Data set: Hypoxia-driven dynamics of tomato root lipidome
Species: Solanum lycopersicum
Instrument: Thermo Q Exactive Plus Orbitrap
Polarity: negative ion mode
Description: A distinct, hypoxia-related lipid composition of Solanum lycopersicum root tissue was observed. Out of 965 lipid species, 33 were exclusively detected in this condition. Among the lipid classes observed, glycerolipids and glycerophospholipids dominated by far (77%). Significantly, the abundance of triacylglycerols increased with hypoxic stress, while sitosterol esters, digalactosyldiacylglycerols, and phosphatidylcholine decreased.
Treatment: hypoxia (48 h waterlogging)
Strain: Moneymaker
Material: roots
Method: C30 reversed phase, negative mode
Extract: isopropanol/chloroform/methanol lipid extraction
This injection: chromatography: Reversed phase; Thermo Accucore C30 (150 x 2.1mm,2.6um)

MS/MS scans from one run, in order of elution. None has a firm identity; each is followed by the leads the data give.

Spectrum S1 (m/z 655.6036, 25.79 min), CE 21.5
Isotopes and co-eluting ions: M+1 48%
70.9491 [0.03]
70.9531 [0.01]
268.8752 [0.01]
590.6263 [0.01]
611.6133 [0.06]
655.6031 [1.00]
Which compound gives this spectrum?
Reads as inorganic or metal-containing ion. (p = 0.80)

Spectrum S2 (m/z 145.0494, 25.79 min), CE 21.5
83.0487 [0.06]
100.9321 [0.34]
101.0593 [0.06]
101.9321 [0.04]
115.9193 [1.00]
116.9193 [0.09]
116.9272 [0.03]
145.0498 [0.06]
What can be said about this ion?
Reads as inorganic or metal-containing ion. (p = 0.80) The spectrum may be mixed.

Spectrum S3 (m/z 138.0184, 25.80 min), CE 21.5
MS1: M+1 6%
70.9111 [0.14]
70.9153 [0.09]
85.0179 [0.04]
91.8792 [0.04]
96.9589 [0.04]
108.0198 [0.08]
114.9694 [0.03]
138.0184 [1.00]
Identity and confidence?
Reads as inorganic or metal-containing ion. (p = 0.80)

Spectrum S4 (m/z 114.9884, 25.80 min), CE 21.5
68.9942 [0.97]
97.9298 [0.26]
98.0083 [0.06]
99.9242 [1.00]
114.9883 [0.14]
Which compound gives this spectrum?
Reads as inorganic or metal-containing ion. This scan alone may not settle the call. (p = 0.78) The spectrum may be mixed.

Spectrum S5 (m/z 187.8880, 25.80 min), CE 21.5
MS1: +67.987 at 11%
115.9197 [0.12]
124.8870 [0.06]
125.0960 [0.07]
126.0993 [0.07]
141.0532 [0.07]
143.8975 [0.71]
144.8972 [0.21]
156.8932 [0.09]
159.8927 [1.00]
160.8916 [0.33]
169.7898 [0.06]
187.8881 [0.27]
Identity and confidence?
Reads as inorganic or metal-containing ion. (p = 0.80)

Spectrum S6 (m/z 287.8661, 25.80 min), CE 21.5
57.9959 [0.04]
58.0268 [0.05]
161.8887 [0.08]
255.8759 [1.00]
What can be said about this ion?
Reads as inorganic or metal-containing ion. (p = 0.65)

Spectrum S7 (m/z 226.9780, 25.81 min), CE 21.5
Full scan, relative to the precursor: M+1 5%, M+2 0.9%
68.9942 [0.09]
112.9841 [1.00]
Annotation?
Reads as inorganic or metal-containing ion. This scan alone may not settle the call. (p = 0.78)

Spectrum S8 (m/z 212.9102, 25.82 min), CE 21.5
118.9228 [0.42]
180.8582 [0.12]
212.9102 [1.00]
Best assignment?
Reads as inorganic or metal-containing ion. (p = 0.80)

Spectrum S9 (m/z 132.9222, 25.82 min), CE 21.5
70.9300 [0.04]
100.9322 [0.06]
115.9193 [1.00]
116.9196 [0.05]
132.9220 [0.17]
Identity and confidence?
Reads as inorganic or metal-containing ion. This scan alone may not settle the call. (p = 0.77)

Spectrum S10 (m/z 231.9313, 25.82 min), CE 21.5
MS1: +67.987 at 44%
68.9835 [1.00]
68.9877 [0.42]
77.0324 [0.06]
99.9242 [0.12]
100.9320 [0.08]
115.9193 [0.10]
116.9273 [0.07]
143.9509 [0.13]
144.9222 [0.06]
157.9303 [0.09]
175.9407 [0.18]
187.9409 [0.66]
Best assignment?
Reads as inorganic or metal-containing ion. (p = 0.80)

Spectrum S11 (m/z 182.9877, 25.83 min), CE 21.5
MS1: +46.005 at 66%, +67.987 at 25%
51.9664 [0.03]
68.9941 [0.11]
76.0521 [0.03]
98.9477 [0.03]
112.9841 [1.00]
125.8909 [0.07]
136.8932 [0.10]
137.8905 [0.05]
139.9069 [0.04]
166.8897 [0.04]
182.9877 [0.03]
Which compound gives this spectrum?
Reads as inorganic or metal-containing ion. (p = 0.80)

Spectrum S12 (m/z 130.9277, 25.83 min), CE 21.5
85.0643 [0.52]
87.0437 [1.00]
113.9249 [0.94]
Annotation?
Reads as inorganic or metal-containing ion. This scan alone may not settle the call. (p = 0.78) The spectrum may be mixed.

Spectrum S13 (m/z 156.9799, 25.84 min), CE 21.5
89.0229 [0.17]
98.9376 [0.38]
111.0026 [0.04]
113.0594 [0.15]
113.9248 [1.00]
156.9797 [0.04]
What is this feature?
Reads as inorganic or metal-containing ion. (p = 0.80)

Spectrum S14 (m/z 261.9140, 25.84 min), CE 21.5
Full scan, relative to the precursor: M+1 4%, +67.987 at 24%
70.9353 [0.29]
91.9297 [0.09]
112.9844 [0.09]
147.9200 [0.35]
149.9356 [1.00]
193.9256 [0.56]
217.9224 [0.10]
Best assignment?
Reads as inorganic or metal-containing ion. (p = 0.80)

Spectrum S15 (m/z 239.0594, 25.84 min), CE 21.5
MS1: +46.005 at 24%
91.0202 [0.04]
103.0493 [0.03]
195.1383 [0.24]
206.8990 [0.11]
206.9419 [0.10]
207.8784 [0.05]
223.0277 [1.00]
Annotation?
Formula candidates: C11H12ClN2O2- (score 0.15, explains 37%).
